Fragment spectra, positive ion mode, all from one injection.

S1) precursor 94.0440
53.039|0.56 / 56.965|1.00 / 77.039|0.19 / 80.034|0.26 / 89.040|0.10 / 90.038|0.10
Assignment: Unknown. Retention 299 s.

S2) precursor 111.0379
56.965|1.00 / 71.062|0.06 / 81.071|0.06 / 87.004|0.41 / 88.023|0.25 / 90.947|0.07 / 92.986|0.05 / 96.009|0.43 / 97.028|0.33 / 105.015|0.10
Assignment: No annotation. Retention 300 s.

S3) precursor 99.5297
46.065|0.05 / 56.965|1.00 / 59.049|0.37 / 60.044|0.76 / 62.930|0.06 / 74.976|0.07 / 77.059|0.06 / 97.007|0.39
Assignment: Unassigned. Retention 302 s.

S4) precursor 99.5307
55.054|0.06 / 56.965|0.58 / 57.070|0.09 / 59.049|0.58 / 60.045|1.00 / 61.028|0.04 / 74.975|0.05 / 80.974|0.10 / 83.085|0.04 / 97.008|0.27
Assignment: Unknown. Retention 310 s.

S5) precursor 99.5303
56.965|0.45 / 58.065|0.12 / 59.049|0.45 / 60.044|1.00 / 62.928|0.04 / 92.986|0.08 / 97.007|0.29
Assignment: Not annotated. Retention 315 s.

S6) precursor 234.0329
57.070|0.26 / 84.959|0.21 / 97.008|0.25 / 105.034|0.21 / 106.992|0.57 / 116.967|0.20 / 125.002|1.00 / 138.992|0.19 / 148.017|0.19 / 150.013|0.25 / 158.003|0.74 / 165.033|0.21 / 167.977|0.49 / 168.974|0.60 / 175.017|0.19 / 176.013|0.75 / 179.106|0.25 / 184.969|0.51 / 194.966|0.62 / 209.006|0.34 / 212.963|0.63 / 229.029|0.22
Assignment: Unknown. Retention 318 s.

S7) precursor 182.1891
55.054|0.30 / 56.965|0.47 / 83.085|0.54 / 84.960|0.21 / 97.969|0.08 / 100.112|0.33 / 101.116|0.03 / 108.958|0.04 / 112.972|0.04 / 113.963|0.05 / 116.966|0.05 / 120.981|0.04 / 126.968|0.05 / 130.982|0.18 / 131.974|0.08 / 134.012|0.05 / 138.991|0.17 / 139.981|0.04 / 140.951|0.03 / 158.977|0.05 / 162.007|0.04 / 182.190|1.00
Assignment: Composition C12H24N+; not identified further. Retention 320 s.

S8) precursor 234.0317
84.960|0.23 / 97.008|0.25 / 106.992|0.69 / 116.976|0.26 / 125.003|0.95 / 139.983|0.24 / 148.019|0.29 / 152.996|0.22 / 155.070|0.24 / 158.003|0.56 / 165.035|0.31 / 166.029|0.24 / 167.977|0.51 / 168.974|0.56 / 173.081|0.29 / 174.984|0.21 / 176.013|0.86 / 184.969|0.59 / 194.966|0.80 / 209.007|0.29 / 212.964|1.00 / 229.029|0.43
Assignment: Not annotated. Retention 329 s.

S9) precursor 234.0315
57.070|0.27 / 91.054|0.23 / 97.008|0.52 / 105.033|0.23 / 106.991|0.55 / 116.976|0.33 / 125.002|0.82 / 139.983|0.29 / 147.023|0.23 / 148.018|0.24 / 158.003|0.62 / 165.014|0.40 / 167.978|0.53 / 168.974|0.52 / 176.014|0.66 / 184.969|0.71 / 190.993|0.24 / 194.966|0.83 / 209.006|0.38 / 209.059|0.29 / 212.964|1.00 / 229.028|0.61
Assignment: No annotation. Retention 337 s.

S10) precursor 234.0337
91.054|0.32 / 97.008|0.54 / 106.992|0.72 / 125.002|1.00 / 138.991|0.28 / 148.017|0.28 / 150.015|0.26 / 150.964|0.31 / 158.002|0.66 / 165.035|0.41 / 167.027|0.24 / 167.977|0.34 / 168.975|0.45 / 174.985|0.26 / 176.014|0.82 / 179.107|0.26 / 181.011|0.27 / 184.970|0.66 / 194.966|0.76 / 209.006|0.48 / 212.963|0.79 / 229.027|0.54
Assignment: Small ions: 91.054 C7H7+. Retention 339 s.

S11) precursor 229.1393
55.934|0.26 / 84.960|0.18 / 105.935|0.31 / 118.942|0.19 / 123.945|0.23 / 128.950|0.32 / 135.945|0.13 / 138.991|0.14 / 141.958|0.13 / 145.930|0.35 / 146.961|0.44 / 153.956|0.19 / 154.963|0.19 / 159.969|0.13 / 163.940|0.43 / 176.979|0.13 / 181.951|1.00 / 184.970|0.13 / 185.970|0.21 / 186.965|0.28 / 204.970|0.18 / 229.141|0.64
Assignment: Reads as inorganic or metal-containing ion. Confidence 0.80. Retention 347 s.

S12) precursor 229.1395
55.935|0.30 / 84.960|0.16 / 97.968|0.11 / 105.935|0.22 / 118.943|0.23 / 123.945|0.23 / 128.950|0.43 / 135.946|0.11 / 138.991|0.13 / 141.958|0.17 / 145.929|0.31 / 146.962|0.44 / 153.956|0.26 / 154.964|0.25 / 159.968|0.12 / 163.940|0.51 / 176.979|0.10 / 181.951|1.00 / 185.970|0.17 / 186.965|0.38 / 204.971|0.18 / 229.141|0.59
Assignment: Reads as inorganic or metal-containing ion. Confidence 0.80. Retention 349 s.

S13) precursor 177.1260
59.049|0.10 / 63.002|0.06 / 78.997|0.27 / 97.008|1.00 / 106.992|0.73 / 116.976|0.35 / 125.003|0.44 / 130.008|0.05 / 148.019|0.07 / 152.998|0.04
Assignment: Tentative composition C12H17O+. The call may need more than this one scan. Some main peaks are unassigned, so the spectrum may be mixed. Retention 350 s.

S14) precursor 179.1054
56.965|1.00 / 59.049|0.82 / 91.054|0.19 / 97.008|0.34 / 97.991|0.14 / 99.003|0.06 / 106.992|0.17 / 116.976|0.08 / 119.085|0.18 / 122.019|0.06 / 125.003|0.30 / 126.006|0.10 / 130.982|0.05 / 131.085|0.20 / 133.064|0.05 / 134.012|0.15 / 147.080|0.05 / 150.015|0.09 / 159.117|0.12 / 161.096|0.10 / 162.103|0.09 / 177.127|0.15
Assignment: Ion C11H15O2+, likely [M+H]+ of C11H14O2; structure open. Some main peaks are unassigned, so the spectrum may be mixed. Retention 355 s.

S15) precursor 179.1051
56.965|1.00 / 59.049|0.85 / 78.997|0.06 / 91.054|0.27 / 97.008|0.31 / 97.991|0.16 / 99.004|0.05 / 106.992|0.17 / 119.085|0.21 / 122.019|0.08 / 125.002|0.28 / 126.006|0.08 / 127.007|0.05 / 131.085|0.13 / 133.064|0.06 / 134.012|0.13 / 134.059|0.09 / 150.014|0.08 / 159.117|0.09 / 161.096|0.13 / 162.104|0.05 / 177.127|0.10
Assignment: Ion C11H15O2+, likely [M+H]+ of C11H14O2; structure open. Some main peaks are unassigned, so the spectrum may be mixed. Retention 357 s.

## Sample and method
Organism or sample type: Taonia atomaria
Acquired on: LCMS-qTOF
Preparation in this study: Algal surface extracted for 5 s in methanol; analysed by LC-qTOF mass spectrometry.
Study design: Surface metabolites of the brown alga Taonia atomaria were extracted by a brief methanol dip as part of the EMBRC-France EMPREINTES project.
This injection: material: algal surface extract; extract: methanol, 5 s surface dip
Project: Taonia atomaria EMPREINTES project
